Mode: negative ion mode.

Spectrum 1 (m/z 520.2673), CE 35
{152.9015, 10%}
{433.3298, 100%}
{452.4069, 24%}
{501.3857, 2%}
The ion is C24H43NO9P-. This scan alone may not settle the call. Some main peaks are unassigned, so the spectrum may be mixed. Retention time: 84.1 min.

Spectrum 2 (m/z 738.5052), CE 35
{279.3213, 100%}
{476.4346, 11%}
The ion is C41H73NO8P-. This scan alone may not settle the call. Some main peaks are unassigned, so the spectrum may be mixed. Retention time: 87.0 min.

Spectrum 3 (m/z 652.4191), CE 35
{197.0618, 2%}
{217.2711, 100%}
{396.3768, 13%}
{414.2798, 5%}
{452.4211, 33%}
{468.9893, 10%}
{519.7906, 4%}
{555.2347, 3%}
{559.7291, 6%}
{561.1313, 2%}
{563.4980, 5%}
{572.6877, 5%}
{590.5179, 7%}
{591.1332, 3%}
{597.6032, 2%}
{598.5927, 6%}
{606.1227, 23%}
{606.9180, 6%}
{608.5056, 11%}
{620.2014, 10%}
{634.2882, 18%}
Tentative composition C32H63NO10P-. Some main peaks are unassigned, so the spectrum may be mixed. Retention time: 90.4 min.

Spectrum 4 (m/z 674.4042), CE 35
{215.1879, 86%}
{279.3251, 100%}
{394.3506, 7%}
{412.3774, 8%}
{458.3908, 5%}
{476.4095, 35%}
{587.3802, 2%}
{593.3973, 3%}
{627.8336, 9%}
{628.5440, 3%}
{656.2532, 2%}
Tentative composition C34H61NO10P-. This scan alone may not settle the call. Retention time: 91.4 min.

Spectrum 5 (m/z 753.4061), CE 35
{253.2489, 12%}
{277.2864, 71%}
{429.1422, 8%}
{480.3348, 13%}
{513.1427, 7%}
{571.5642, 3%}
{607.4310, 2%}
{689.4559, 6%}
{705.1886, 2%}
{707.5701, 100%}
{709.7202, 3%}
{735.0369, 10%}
Tentative composition C39H61O14-. Some main peaks are unassigned, so the spectrum may be mixed. Retention time: 92.8 min.

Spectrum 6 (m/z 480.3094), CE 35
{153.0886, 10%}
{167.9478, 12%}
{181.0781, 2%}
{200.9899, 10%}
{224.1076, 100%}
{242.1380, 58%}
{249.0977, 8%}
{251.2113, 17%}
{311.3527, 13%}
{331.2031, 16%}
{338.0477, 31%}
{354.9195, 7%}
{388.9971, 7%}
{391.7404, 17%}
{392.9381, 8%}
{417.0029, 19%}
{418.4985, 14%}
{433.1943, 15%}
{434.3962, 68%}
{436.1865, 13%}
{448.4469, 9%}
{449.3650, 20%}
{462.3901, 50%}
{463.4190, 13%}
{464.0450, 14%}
The ion is C23H47NO7P-. This scan alone may not settle the call. Some main peaks are unassigned, so the spectrum may be mixed. Retention time: 92.9 min.

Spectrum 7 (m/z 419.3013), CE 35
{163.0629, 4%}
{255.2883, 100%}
Tentative composition C22H43O7-. This scan alone may not settle the call. Retention time: 93.7 min.

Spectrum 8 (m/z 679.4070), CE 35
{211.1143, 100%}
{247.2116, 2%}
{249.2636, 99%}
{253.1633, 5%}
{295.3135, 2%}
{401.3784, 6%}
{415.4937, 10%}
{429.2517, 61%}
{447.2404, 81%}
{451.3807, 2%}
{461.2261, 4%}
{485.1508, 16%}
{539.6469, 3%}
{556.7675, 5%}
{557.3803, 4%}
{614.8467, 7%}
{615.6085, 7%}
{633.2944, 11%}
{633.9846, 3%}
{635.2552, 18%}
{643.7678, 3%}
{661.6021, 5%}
Tentative composition C37H59O11-. Retention time: 94.0 min.

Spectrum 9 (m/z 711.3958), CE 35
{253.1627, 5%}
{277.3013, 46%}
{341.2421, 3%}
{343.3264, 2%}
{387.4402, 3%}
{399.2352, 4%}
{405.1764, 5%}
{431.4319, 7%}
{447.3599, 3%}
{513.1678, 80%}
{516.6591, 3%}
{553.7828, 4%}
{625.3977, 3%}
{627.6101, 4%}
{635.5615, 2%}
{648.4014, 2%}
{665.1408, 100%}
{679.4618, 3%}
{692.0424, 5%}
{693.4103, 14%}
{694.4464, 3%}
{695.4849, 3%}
Tentative composition C37H59O13-. Some main peaks are unassigned, so the spectrum may be mixed. Retention time: 94.0 min.

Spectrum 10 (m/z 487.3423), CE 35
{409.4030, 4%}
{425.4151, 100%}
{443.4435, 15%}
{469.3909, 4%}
Tentative composition C30H47O5-. Some main peaks are unassigned, so the spectrum may be mixed. Retention time: 96.0 min.

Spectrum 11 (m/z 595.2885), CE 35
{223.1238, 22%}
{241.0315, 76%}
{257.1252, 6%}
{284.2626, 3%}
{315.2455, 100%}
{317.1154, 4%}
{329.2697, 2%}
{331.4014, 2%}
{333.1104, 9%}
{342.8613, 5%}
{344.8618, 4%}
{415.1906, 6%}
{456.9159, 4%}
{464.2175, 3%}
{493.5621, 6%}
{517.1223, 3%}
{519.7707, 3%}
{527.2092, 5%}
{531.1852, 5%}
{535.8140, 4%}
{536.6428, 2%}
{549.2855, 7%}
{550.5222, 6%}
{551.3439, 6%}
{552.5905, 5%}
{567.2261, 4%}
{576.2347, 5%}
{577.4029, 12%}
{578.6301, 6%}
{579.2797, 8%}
Candidate ion formulas, none certain: C29H43N2O11- (score 0.30, explains 48%). Retention time: 97.4 min.

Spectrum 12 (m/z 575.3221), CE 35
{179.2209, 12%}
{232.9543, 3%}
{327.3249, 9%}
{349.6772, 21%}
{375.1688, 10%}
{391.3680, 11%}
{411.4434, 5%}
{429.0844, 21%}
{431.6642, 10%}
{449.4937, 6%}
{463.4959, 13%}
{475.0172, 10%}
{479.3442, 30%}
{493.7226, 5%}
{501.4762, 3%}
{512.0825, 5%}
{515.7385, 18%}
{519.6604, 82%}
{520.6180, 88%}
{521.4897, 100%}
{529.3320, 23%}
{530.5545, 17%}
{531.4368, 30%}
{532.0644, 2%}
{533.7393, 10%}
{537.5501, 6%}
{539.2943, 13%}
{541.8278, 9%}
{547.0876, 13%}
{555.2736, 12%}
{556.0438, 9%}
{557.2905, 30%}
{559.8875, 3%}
Tentative composition C32H47O9-. Some main peaks are unassigned, so the spectrum may be mixed. Retention time: 99.2 min.

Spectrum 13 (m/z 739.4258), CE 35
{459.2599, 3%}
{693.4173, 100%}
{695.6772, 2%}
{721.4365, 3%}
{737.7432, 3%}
Candidate ion formulas, none certain: C34H63N2O15- (score 0.15, explains 71%). Retention time: 99.5 min.

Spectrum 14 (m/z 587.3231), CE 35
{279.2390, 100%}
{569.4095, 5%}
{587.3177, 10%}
Candidate ion formulas, none certain: C34H43N4O5- (score 0.12, explains 68%). Retention time: 99.7 min.

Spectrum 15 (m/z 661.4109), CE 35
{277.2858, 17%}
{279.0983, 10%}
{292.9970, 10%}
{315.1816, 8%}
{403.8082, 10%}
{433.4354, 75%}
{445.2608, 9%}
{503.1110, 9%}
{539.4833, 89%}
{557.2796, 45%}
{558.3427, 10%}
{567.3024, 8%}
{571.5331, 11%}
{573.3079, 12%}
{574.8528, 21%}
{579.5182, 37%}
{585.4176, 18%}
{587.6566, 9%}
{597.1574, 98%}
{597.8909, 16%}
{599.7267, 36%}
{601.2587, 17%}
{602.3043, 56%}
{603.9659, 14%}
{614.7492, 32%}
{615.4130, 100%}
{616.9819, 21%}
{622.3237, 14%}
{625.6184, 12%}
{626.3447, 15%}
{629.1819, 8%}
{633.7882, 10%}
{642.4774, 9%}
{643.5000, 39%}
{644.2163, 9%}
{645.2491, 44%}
Tentative composition C41H57O7-. Some main peaks are unassigned, so the spectrum may be mixed. Retention time: 103.3 min.

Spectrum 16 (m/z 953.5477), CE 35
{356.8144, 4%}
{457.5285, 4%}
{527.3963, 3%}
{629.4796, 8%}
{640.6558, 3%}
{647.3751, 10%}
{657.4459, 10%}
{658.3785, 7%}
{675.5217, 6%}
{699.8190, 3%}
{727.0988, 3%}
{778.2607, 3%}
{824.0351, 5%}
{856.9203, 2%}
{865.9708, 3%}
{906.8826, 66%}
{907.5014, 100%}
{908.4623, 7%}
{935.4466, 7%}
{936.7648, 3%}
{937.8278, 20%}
Tentative composition C50H81O17-. Retention time: 104.2 min.

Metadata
Listed for the study as a whole: Petroselinum crispum, blank sample
Acquired on: LTQ-FT (Thermo Fisher Scientific)
Run details: tissue: shoot; organism: Petroselinum crispum; treatment: cultivation shelf grown; cultivar: Paramount
Project: LC-MS analysis of parsley
